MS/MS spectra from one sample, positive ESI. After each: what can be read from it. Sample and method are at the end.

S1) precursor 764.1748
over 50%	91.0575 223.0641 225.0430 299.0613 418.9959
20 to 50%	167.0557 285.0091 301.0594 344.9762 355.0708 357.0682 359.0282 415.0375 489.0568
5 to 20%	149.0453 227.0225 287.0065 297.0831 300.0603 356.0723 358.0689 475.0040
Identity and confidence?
Likely siloxane background ion. Estimated probability 0.95. Eluted at 13.0 min.

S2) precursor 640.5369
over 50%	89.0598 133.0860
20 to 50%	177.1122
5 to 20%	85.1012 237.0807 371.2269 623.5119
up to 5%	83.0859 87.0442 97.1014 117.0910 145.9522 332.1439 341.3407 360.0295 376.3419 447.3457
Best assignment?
Tentatively CCCCCCCCCCCCCCCCCCOCCOCCOCCOCCOCCOCCOCCOCCO or a related isomer (C34H70O9, [M+NH4]+). Class: Organooxygen compounds. Estimated probability 0.62. Eluted at 12.6 min.
Peak assignments: 85.1012 = C6H13+ | 87.0442 = C4H7O2+ | 97.1014 = C7H13+ | 371.2269 = C16H35O9+ | 623.5119 = C34H71O9+ (loss of NH3)
Ranked candidates for C34H70O9 [M+NH4]+: 62% CCCCCCCCCCCCCCCCCCOCCOCCOCCOCCOCCOCCOCCOCCO | 38% none of these

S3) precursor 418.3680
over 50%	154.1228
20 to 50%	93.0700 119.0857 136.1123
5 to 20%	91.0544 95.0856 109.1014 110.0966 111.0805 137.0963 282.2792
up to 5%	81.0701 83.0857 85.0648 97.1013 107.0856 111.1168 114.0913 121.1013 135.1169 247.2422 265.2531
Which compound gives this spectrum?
Tentative composition C27H48NO2+. Estimated probability 0.60. Eluted at 12.2 min.
Peak assignments: 91.0544 = C7H7+ | 93.0700 = C7H9+ | 95.0856 = C7H11+ | 109.1014 = C8H13+ | 110.0966 = C7H12N+ | 111.0805 = C7H11O+ | 119.0857 = C9H11+ | 136.1123 = C9H14N+ | 137.0963 = C9H13O+ | 154.1228 = C9H16NO+ | 282.2792 = C18H36NO+

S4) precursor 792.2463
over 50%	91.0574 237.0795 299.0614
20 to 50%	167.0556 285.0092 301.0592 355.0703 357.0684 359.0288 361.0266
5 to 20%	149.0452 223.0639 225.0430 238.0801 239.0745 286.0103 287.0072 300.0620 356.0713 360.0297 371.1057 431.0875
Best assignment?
Likely siloxane background ion. Estimated probability 0.95. Eluted at 12.8 min.

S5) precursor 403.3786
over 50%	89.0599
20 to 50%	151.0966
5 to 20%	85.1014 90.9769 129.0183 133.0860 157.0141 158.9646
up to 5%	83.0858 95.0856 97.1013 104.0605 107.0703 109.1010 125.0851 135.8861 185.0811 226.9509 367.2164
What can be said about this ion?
Tentatively 2-[2-(2-octadecoxyethoxy)ethoxy]ethanol, CCCCCCCCCCCCCCCCCCOCCOCCOCCO or a related isomer (C24H50O4, [M+H]+). Class: Organooxygen compounds. Estimated probability 0.57. Eluted at 12.7 min.
Peak assignments: 85.1014 = C6H13+ | 151.0966 = C6H15O4+
Ranked candidates for C24H50O4 [M+H]+: 57% 2-[2-(2-octadecoxyethoxy)ethoxy]ethanol, CCCCCCCCCCCCCCCCCCOCCOCCOCCO | 4% CC(C)CCCCCCCCCCCCCCCOCCOCCOCCO (in silico) | 39% none of these

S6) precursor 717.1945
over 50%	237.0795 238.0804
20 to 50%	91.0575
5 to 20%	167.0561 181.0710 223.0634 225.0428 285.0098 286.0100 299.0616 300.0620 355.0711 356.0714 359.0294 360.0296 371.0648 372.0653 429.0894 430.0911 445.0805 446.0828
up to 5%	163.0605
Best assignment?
Formula candidates: C37H37N2O9S2+ (100% of fragment height). Eluted at 12.5 min.

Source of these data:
Study organism: Coral reef
Setting: coral reef, Mo'orea (mesocosm incubation)
Material: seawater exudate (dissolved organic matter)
Study: IIN - Coral Reef Metabolites Moorea
Tags: GNPS, iin, coral reef, Moorea
Accession: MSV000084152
